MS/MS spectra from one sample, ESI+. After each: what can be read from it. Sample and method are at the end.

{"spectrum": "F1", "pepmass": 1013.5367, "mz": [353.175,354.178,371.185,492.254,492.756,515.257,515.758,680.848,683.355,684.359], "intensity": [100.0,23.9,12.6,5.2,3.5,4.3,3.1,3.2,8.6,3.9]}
A weak lead: LPG 18:3, C24H43O9P, [2M+H]+. This ion alone may not settle the call. Estimated probability 0.60. tR 6.6 min.

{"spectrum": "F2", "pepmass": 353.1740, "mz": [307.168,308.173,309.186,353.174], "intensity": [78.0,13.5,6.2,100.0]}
Likely formula C20H26O4 ([M+Na]+, ion C20H26NaO4+). Estimated probability 0.79. tR 6.6 min.
Assigned peaks: 353.174 = precursor | 309.186 = C19H26NaO2+ loss of CO2 | 307.168 = C19H24NaO2+ loss of CH2O2

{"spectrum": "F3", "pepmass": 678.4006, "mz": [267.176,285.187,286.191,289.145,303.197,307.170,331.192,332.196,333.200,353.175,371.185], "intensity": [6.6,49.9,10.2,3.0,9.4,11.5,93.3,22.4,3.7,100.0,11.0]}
Tentative composition C40H56NO8+. This ion alone may not settle the call. Estimated probability 0.73. tR 6.6 min.
Assigned peaks: 353.175 = C22H25O4+ | 331.192 = C20H27O4+ | 307.170 = C21H23O2+ | 303.197 = C19H27O3+ | 285.187 = C19H25O2+ | 267.176 = C19H23O+

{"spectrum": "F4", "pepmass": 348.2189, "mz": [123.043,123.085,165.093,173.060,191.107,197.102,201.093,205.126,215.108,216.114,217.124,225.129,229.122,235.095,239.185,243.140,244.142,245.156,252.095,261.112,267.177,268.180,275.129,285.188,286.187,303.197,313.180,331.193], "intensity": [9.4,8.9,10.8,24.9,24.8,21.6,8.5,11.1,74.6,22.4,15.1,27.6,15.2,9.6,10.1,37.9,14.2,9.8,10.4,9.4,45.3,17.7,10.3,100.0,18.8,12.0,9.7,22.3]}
Likely Carnosol, CC(C)c1cc2c(c(O)c1O)C13CCCC(C)(C)C1CC2OC3=O or a close isomer (C20H26O4, [M+NH4]+). Estimated probability 0.78. tR 6.6 min.
Assigned peaks: 331.193 = C20H27O4+ loss of NH3 | 313.180 = C20H25O3+ loss of H2O + NH3 | 303.197 = C19H27O3+ loss of CH3NO | 285.188 = C19H25O2+ loss of CH5NO2 | 275.129 = C16H19O4+ loss of C4H11N | 267.177 = C19H23O+ loss of CH7NO3 | 261.112 = C15H17O4+ loss of C5H13N | 245.156 = C16H21O2+ loss of C4H9NO2 | 243.140 = C16H19O2+ loss of C4H11NO2 | 229.122 = C15H17O2+ loss of C5H13NO2 | 217.124 = C14H17O2+ loss of C6H13NO2 | 215.108 = C14H15O2+ loss of C6H15NO2 | 205.126 = C13H17O2+ loss of C7H13NO2 | 201.093 = C13H13O2+ loss of C7H17NO2 | 191.107 = C12H15O2+ loss of C8H15NO2 | 173.060 = C11H9O2+ loss of C9H21NO2 | 165.093 = C10H13O2+ loss of C10H17NO2
Ranked candidates for C20H26O4 [M+NH4]+: Carnosol, CC(C)c1cc2c(c(O)c1O)C13CCCC(C)(C)C1CC2OC3=O 0.48 | CC(C)c1cc(O)c2c(c1O)C1CC3C(C)(C)CCCC23C(=O)O1 0.12 | CC(C)c1c(O)cc2c(c1O)C1CC3C(C)(C)CCCC23C(=O)O1 0.05 | other 0.35

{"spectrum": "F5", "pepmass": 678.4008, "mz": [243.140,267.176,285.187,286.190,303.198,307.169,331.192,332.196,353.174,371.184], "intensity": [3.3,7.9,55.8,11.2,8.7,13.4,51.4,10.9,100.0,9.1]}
Likely formula C20H26O4 ([2M+NH4]+, ion C40H56NO8+). This ion alone may not settle the call. Estimated probability 0.70. tR 6.7 min.
Assigned peaks: 371.184 = C29H23+ | 353.174 = C22H25O4+ | 331.192 = C20H27O4+ | 307.169 = C21H23O2+ | 303.198 = C19H27O3+ | 285.187 = C19H25O2+ | 267.176 = C19H23O+

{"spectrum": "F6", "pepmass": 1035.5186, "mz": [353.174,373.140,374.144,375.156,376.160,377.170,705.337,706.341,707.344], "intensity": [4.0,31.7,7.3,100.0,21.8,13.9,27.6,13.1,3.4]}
A weak lead: LPG 18:3, C24H43O9P, [2M+Na]+. This ion alone may not settle the call. Estimated probability 0.53. tR 6.7 min.

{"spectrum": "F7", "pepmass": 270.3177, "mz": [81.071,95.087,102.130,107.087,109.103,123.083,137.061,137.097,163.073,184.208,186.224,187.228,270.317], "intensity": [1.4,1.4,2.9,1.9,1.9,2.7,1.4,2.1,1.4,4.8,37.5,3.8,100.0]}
[M]+ of C18H40N; best candidate, uncertain: Dimethyldioctylammonium, CCCCCCCC[N+](C)(C)CCCCCCCC. Likely class: Organonitrogen compounds. A better scan would help confirm this. Estimated probability 0.54. tR 6.7 min.
Assigned peaks: 270.317 = precursor | 186.224 = C12H28N+ loss of C6H12 | 184.208 = C12H26N+ loss of C6H14 | 102.130 = C6H16N+ loss of C12H24
Ranked candidates for C18H40N [M]+: Dimethyldioctylammonium, CCCCCCCC[N+](C)(C)CCCCCCCC 0.54 | other 0.46

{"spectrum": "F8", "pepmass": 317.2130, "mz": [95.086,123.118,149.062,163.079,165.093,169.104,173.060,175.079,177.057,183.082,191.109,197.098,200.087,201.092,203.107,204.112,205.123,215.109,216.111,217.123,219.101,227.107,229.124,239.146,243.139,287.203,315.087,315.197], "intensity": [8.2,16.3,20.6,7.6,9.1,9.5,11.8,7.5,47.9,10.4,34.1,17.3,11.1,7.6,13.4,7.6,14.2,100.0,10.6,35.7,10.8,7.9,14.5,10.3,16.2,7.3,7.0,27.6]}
Likely formula C20H28O3 ([M+H]+, ion C20H29O3+). Estimated probability 0.73. tR 7.0 min.
Assigned peaks: 287.203 = C19H27O2+ loss of CH2O | 243.139 = C16H19O2+ loss of C4H10O | 239.146 = C17H19O+ loss of C3H10O2 | 229.124 = C15H17O2+ loss of C5H12O | 217.123 = C14H17O2+ loss of C6H12O | 215.109 = C14H15O2+ loss of C6H14O | 205.123 = C13H17O2+ loss of C7H12O | 203.107 = C13H15O2+ loss of C7H14O | 201.092 = C13H13O2+ loss of C7H16O | 191.109 = C12H15O2+ loss of C8H14O | 177.057 = C10H9O3+ loss of C10H20 | 173.060 = C11H9O2+ loss of C9H20O | 169.104 = C13H13+ loss of C7H16O3 | 165.093 = C10H13O2+ loss of C10H16O | 163.079 = C10H11O2+ loss of C10H18O | 149.062 = C9H9O2+ loss of C11H20O | 123.118 = C9H15+ loss of C11H14O3 | 95.086 = C7H11+

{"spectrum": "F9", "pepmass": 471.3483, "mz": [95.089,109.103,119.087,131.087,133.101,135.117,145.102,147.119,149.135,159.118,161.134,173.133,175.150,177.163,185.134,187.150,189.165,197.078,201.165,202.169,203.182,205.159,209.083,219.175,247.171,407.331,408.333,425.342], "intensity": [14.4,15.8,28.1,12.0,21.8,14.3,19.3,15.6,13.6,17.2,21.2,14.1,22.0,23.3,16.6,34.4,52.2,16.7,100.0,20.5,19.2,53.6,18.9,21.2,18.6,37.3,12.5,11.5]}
Ion formula C30H47O4+; adduct and structure open. Likely class: Prenol lipids. Estimated probability 1.00. tR 7.0 min.
Assigned peaks: 425.342 = C29H45O2+ loss of CH2O2 | 407.331 = C29H43O+ loss of CH2O2 + H2O | 247.171 = C16H23O2+ | 219.175 = C15H23O+ | 205.159 = C14H21O+ | 203.182 = C15H23+ | 201.165 = C15H21+ | 189.165 = C14H21+ | 187.150 = C14H19+ | 185.134 = C14H17+ | 177.163 = C13H21+ | 175.150 = C13H19+ | 173.133 = C13H17+ | 161.134 = C12H17+ | 159.118 = C12H15+ | 149.135 = C11H17+ | 147.119 = C11H15+ | 145.102 = C11H13+ | 135.117 = C10H15+ | 133.101 = C10H13+ | 131.087 = C10H11+ | 119.087 = C9H11+ | 109.103 = C8H13+
Ranked candidates: euscaphic acid, CC1CCC2(C(=O)O)CCC3(C)C(=CCC4C5(C)CC(O)C(O)C(C)(C)C5CCC43C)C2C1(C)O as [M+H-H2O]+ 0.30 | Goreishic acid I, CC1=C2C3=CCC4C5(C)CC(O)C(O)C(C)(C)C5CCC4(C)C3(C)CCC2(C(=O)O)CCC1C as [M+H]+ 0.04 | 3-Oxopomolic acid, CC1CCC2(C(=O)O)CCC3(C)C(=CCC4C5(C)CCC(=O)C(C)(C)C5CCC43C)C2C1(C)O as [M+H]+ 0.03 | other 0.63

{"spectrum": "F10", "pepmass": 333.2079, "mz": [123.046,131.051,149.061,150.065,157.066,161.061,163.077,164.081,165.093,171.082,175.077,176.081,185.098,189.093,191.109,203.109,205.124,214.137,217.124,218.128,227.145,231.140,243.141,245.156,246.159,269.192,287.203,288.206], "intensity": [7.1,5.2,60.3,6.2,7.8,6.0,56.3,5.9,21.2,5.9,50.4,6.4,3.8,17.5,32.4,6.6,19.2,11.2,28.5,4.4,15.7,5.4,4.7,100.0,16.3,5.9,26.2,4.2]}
[M+H]+ of C20H28O4; best candidate, uncertain: Carnosic acid, CC(C)c1cc2c(c(O)c1O)C1(C(=O)O)CCCC(C)(C)C1CC2. Likely class: Prenol lipids. Estimated probability 0.52. tR 7.1 min.
Assigned peaks: 287.203 = C19H27O2+ loss of CH2O2 | 269.192 = C19H25O+ loss of CH2O2 + H2O | 245.156 = C16H21O2+ loss of C4H8O2 | 243.141 = C16H19O2+ loss of C4H10O2 | 231.140 = C15H19O2+ loss of C5H10O2 | 227.145 = C16H19O+ loss of C4H10O3 | 217.124 = C14H17O2+ loss of C6H12O2 | 205.124 = C13H17O2+ loss of C7H12O2 | 203.109 = C13H15O2+ loss of C7H14O2 | 191.109 = C12H15O2+ loss of C8H14O2 | 189.093 = C12H13O2+ loss of C8H16O2 | 175.077 = C11H11O2+ loss of C9H18O2 | 171.082 = C12H11O+ loss of C8H18O3 | 165.093 = C10H13O2+ loss of C10H16O2 | 163.077 = C10H11O2+ loss of C10H18O2 | 161.061 = C10H9O2+ loss of C10H20O2 | 157.066 = C11H9O+ loss of C9H20O3 | 149.061 = C9H9O2+ loss of C11H20O2 | 131.051 = C9H7O+
Ranked candidates for C20H28O4 [M+H]+: Carnosic acid, CC(C)c1cc2c(c(O)c1O)C1(C(=O)O)CCCC(C)(C)C1CC2 0.52 | CC(C)c1cc(O)c2c(c1O)CCC1C(C)(C)CCCC21C(=O)O 0.09 | CC(C)c1cc2c(c(O)c1O)C1(OC=O)CCCC(C)(C)C1CC2 0.09 | other 0.30

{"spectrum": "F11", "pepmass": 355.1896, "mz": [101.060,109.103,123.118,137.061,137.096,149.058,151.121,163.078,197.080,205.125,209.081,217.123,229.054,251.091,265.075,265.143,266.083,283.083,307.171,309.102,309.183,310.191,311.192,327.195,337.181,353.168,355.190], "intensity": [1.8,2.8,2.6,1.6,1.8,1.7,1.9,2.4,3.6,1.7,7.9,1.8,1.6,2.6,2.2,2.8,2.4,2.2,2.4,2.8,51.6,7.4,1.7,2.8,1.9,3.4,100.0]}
Likely Carnosic acid, CC(C)c1cc2c(c(O)c1O)C1(C(=O)O)CCCC(C)(C)C1CC2 or a close isomer (C20H28O4, [M+Na]+). Likely class: Prenol lipids. This ion alone may not settle the call. Estimated probability 0.78. tR 7.1 min.
Assigned peaks: 355.190 = precursor | 327.195 = C19H28NaO3+ loss of CO | 309.183 = C19H26NaO2+ loss of CH2O2 | 307.171 = C19H24NaO2+ loss of CH4O2 | 197.080 = C8H14NaO4+ loss of C12H14 | 163.078 = C10H11O2+ loss of C10H17NaO2 | 123.118 = C9H15+ | 109.103 = C8H13+

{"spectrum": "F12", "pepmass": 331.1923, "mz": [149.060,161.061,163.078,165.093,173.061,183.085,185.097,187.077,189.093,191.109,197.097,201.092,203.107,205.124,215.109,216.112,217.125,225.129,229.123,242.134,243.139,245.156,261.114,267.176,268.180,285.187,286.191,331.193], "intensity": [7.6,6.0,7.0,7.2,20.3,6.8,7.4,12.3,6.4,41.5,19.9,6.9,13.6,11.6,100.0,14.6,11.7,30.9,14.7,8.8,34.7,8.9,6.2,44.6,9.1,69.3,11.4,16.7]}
[M+H]+ of C20H26O4; best candidate, uncertain: Carnosol, CC(C)c1cc2c(c(O)c1O)C13CCCC(C)(C)C1CC2OC3=O. Likely class: Prenol lipids. Estimated probability 0.64. tR 7.4 min.
Assigned peaks: 331.193 = precursor | 285.187 = C19H25O2+ loss of CH2O2 | 267.176 = C19H23O+ loss of CH2O2 + H2O | 261.114 = C15H17O4+ loss of C5H10 | 245.156 = C16H21O2+ loss of C4H6O2 | 243.139 = C16H19O2+ loss of C4H8O2 | 229.123 = C15H17O2+ loss of C5H10O2 | 225.129 = C16H17O+ loss of C4H10O3 | 217.125 = C14H17O2+ loss of C6H10O2 | 215.109 = C14H15O2+ loss of C6H12O2 | 205.124 = C13H17O2+ loss of C7H10O2 | 203.107 = C13H15O2+ loss of C7H12O2 | 201.092 = C13H13O2+ loss of C7H14O2 | 197.097 = C14H13O+ loss of C6H14O3 | 191.109 = C12H15O2+ loss of C8H12O2 | 189.093 = C12H13O2+ loss of C8H14O2 | 187.077 = C12H11O2+ loss of C8H16O2 | 185.097 = C13H13O+ loss of C7H14O3 | 173.061 = C11H9O2+ loss of C9H18O2 | 165.093 = C10H13O2+ loss of C10H14O2 | 163.078 = C10H11O2+ loss of C10H16O2 | 161.061 = C10H9O2+ loss of C10H18O2 | 149.060 = C9H9O2+ loss of C11H18O2
Ranked candidates for C20H26O4 [M+H]+: Carnosol, CC(C)c1cc2c(c(O)c1O)C13CCCC(C)(C)C1CC2OC3=O 0.64 | CC(C)c1cc2c(c(O)c1O)C1C3CCC(C)(C)C1CC2OC3=O 0.05 | CC(C)c1cc(O)c2c(c1O)C1CC3C(C)(C)CCCC23C(=O)O1 0.04 | CC(C)C1=CC(=O)C2=C(CCC3C(C)(C)CCCC23C(=O)O)C1=O 0.03 | other 0.24

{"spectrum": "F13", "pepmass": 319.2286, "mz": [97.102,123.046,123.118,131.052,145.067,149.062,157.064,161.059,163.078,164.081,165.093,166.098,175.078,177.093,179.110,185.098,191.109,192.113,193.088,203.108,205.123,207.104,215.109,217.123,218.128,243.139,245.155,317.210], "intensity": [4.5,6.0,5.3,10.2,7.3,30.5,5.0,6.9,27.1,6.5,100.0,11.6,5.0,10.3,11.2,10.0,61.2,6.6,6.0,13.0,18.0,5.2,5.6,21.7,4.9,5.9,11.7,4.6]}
Likely formula C20H30O3 ([M+H]+, ion C20H31O3+). Likely class: Prenol lipids. Estimated probability 0.72. tR 7.7 min.
Assigned peaks: 245.155 = C16H21O2+ loss of C4H10O | 217.123 = C14H17O2+ loss of C6H14O | 207.104 = C12H15O3+ loss of C8H16 | 205.123 = C13H17O2+ loss of C7H14O | 203.108 = C13H15O2+ loss of C7H16O | 193.088 = C11H13O3+ loss of C9H18 | 191.109 = C12H15O2+ loss of C8H16O | 179.110 = C11H15O2+ loss of C9H16O | 177.093 = C11H13O2+ loss of C9H18O | 175.078 = C11H11O2+ loss of C9H20O | 165.093 = C10H13O2+ loss of C10H18O | 163.078 = C10H11O2+ loss of C10H20O | 149.062 = C9H9O2+ loss of C11H22O | 145.067 = C10H9O+ loss of C10H22O2 | 131.052 = C9H7O+ loss of C11H24O2 | 123.118 = C9H15+ loss of C11H16O3 | 97.102 = C7H13+

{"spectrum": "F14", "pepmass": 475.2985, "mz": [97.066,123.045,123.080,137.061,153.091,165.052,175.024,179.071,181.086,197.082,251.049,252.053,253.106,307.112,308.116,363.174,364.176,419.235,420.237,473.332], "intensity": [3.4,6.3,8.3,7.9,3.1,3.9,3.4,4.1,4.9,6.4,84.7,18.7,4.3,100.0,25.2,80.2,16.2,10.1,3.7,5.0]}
Likely formula C28H43O4P ([M+H]+, ion C28H44O4P+). Likely class: Organic phosphoric acids and derivatives. Estimated probability 0.88. tR 8.3 min.
Assigned peaks: 419.235 = C24H36O4P+ loss of C4H8 | 363.174 = C20H28O4P+ loss of C8H16 | 307.112 = C16H20O4P+ loss of C12H24 | 251.049 = C12H12O4P+ | 123.080 = C8H11O+
Ranked candidates for C28H43O4P [M+H]+: bis(2,4-ditert-butylphenyl) hydrogen phosphate, CC(C)(C)c1ccc(OP(=O)(O)Oc2ccc(C(C)(C)C)cc2C(C)(C)C)c(C(C)(C)C)c1 0.30 | bis(2,6-ditert-butylphenyl) hydrogen phosphate, CC(C)(C)c1cccc(C(C)(C)C)c1OP(=O)(O)Oc1c(C(C)(C)C)cccc1C(C)(C)C 0.07 | CC(C)(C)CC(C)(C)c1ccc(OP(=O)(O)Oc2ccc(C(C)(C)CC(C)(C)C)cc2)cc1 0.04 | bis(3,5-ditert-butylphenyl) hydrogen phosphate, CC(C)(C)c1cc(OP(=O)(O)Oc2cc(C(C)(C)C)cc(C(C)(C)C)c2)cc(C(C)(C)C)c1 0.03 | other 0.56

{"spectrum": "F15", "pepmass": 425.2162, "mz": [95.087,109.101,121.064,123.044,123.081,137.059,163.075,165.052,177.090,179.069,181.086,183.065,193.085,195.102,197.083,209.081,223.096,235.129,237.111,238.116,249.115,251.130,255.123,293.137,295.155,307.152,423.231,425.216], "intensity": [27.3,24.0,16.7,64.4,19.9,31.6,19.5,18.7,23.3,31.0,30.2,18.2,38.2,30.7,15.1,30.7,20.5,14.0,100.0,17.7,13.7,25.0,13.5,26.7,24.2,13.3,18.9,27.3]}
Likely formula C20H34O8 ([M+Na]+, ion C20H34NaO8+). Estimated probability 0.85. tR 10.1 min.
Assigned peaks: 425.216 = precursor | 307.152 = C15H24NaO5+ loss of C5H10O3 | 293.137 = C14H22NaO5+ loss of C6H12O3 | 249.115 = C12H18NaO4+ loss of C8H16O4 | 193.085 = C9H14NaO3+ | 179.069 = C8H12NaO3+ | 177.090 = C9H14NaO2+ | 165.052 = C7H10NaO3+ | 123.081 = C8H11O+ | 121.064 = C6H10NaO+ | 95.087 = C7H11+

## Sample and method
Source given for the study: food metagenome
Mass spectrometer: maXis
Material: not entered
Method: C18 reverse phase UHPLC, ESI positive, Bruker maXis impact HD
Title: GFOP - Food - Beverage - Data set 1
MassIVE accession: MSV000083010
